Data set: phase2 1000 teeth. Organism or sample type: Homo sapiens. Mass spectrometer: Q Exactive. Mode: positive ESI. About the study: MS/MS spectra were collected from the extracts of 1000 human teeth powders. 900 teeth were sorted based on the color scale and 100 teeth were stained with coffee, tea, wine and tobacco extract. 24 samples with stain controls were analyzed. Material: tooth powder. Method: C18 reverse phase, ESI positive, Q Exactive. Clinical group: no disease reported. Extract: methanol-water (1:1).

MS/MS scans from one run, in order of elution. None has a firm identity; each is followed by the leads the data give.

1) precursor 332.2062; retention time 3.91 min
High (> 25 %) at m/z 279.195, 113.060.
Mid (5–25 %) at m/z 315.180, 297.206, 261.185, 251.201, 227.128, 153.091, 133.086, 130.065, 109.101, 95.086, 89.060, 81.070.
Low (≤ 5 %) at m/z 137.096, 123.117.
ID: Tentative composition C16H30NO6+. A better scan would help confirm this. (p = 0.80)

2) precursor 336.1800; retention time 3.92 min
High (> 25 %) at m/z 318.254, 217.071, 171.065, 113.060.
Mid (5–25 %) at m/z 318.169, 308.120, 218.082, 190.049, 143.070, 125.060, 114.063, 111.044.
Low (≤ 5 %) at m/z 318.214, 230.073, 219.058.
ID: Mass differences fit H2O to 318.169. Tentative composition C18H26NO5+. (p = 0.81)

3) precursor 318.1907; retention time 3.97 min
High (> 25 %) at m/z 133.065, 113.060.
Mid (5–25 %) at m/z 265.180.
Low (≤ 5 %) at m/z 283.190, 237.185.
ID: Tentative composition C15H28NO6+. A better scan would help confirm this. (p = 0.82)

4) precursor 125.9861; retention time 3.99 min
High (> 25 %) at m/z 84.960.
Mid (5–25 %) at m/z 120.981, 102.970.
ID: Likely calcium adduct ion: CaC3H4NO2+. (p = 0.65)

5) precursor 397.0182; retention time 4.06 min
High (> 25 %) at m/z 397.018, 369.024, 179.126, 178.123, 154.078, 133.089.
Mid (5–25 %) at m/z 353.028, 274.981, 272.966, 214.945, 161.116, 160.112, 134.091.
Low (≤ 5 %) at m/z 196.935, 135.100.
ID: Mass differences fit CO to 369.024, CO2 to 353.028. Fragments with one fitting formula: 160.112 C11H14N+. Formula: undetermined. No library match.

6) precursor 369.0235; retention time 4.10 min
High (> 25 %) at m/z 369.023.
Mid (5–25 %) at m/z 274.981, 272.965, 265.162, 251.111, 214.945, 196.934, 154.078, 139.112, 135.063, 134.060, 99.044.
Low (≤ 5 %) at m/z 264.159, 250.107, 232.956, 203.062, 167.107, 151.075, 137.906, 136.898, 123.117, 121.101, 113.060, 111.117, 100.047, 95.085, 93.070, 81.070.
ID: Likely inorganic or metal-containing ion. A better scan would help confirm this. (p = 0.78)

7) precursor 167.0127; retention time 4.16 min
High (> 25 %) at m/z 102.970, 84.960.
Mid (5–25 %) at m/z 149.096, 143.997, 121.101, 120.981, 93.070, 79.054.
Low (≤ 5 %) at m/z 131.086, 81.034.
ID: Likely inorganic or metal-containing ion. (p = 0.80)

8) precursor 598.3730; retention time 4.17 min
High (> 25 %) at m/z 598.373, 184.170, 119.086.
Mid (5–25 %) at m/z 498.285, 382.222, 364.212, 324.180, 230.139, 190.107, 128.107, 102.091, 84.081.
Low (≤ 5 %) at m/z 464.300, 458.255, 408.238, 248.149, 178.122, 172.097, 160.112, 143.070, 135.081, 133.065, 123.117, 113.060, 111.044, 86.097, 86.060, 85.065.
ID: Fragments with one fitting formula: 128.107 C7H14NO+, 119.086 C9H11+, 102.091 C5H12NO+, 86.060 C4H8NO+, 84.081 C5H10N+. Tentative formulas, best first: C35H52NO7+ (score 0.77, explains 100%). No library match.

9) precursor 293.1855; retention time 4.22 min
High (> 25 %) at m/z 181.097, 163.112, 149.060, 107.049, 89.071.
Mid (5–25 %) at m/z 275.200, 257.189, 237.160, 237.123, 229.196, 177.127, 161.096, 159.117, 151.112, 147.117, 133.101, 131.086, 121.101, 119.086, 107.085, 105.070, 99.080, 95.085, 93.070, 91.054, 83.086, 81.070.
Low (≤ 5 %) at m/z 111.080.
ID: Mass differences fit C4H8 to 237.123. Ion C16H25N2O3+, likely [M+H]+ of C16H24N2O3; structure open. (p = 0.89).
Chance of each structure for C16H24N2O3 [M+H]+: CCC(=O)NNC(=O)CCc1ccc(O)c(C(C)(C)C)c1 (in silico), p=19%; something else, p=81%

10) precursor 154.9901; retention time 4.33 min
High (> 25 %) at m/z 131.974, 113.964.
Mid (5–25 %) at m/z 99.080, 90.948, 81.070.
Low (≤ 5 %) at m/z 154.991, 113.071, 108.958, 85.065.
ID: Likely inorganic or metal-containing ion. (p = 0.80)

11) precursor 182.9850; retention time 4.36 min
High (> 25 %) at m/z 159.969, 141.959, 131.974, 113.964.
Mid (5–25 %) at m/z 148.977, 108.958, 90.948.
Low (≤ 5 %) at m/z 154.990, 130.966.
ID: Likely iron adduct ion: FeC5H7N2O2+. (p = 0.91)

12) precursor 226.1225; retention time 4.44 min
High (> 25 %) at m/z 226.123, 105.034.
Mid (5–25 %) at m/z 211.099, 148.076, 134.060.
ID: Mass differences fit C6H6 to 148.076. [M+H]+ of C15H15NO, probably [4-(dimethylamino)phenyl]-phenylmethanone, CN(C)c1ccc(C(=O)c2ccccc2)cc1. (p = 0.72).
Chance of each structure for C15H15NO [M+H]+: [4-(dimethylamino)phenyl]-phenylmethanone, CN(C)c1ccc(C(=O)c2ccccc2)cc1, p=72%; something else, p=28%

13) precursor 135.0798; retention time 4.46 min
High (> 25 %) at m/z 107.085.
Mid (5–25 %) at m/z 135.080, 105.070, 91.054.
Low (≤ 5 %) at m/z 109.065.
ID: Mass differences fit CO to 107.085, CH2O to 105.070. Ion C9H11O+, likely [M+H]+ of C9H10O; structure open. (p = 0.88).
Chance of each structure for C9H10O [M+H]+: 3,4-Dimethylbenzaldehyde, Cc1ccc(C=O)cc1C, p=15%; 2,4-Dimethylbenzaldehyde, Cc1ccc(C=O)c(C)c1, p=7%; 3,5-Dimethylbenzaldehyde, Cc1cc(C)cc(C=O)c1, p=4%; something else, p=74%

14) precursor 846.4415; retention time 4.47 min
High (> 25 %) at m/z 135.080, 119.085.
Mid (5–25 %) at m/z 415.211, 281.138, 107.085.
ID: Tentatively Dimethyldibenzylidene sorbitol, Cc1ccc(C2OC3COC(c4ccc(C)c(C)c4)OC3C(C(O)CO)O2)cc1C or a related isomer (C24H30O6, [2M+NH4]+). Another ion of the same compound would help confirm this. (p = 0.51)

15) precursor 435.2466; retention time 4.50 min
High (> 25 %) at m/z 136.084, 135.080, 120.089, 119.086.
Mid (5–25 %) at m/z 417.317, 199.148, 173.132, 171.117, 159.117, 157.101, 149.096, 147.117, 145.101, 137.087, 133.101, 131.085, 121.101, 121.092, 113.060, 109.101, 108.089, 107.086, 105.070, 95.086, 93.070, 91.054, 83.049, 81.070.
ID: Fragments with one fitting formula: 147.117 C11H15+, 135.080 C9H11O+, 119.086 C9H11+, 113.060 C6H9O2+, 107.086 C8H11+. Tentative formulas, best first: C21H36N2NaO6+ (score 0.19, explains 91%). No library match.
